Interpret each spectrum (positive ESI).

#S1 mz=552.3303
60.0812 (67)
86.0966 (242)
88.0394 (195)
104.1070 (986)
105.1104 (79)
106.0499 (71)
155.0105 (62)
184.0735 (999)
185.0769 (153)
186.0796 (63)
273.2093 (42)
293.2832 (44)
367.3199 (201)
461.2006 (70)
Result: Tentatively the lipid LPC 18:2;O2 (C26H50NO9P, [M+H]+). Eluted at 418 s.
Fragment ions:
  367.3199 C23H43O3+
  293.2832 C20H37O+
  184.0735 C5H15NO4P+
  155.0105 C3H8O5P+
  106.0499 C3H8NO3+
  104.1070 C5H14NO+
  88.0394 C3H6NO2+
  86.0966 C5H12N+
  60.0812 C3H10N+

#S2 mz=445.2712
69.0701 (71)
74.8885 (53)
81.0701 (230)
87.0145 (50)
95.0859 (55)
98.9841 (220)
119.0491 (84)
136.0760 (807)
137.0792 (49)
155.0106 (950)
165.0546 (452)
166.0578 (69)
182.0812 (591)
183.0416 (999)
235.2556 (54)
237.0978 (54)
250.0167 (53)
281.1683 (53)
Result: Best ion formula, uncertain: C25H42KO4+. Another ion of the same compound would help confirm this. Eluted at 419 s.
Fragment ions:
  183.0416 C7H12KO3+
  165.0546 C9H9O3+
  155.0106 C5H8KO3+
  119.0491 C8H7O+
  98.9841 C2H4KO2+
  95.0859 C7H11+
  81.0701 C6H9+
  69.0701 C5H9+

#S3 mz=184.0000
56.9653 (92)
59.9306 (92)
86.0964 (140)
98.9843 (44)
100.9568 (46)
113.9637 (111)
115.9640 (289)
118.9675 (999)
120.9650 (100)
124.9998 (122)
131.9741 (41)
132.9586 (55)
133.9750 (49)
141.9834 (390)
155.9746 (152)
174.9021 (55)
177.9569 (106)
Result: Likely inorganic or metal-containing ion. Eluted at 420 s.

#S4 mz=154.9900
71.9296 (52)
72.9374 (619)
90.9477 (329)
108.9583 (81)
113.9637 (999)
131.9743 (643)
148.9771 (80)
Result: Likely inorganic or metal-containing ion. Eluted at 420 s.

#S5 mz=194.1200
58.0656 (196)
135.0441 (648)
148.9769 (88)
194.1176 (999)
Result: Ion C11H16NO2+, likely [M+H]+ of C11H15NO2; structure open. Eluted at 420 s.
Structure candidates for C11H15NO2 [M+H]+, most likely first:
  Butyl 4-aminobenzoate, CCCCOC(=O)c1ccc(N)cc1 0.36
  pentyl pyridine-4-carboxylate, CCCCCOC(=O)c1ccncc1 0.04
  something else 0.60
Fragment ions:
  194.1176 precursor
  135.0441 C8H7O2+ (C3H9N lost)
  58.0656 C3H8N+

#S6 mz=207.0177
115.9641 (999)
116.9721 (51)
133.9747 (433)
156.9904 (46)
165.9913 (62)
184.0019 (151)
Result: Likely inorganic or metal-containing ion. A better scan would help confirm this. Eluted at 421 s.

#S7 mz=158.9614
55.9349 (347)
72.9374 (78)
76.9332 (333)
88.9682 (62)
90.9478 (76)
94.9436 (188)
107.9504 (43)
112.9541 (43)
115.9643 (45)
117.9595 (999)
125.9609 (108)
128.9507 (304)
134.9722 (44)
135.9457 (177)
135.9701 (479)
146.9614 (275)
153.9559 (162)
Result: Likely inorganic or metal-containing ion. Eluted at 421 s.

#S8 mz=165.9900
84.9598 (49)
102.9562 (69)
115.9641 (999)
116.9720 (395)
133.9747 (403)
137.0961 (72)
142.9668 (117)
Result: Likely inorganic or metal-containing ion. Eluted at 426 s.

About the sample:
Sample origin: Mus musculus
MS platform: Q Exactive
Material: jejunum
Extract: methanol-water (1:1)
Method: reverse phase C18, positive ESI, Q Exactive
Study: ABX 3D Mouse Plates 1-16
Accession: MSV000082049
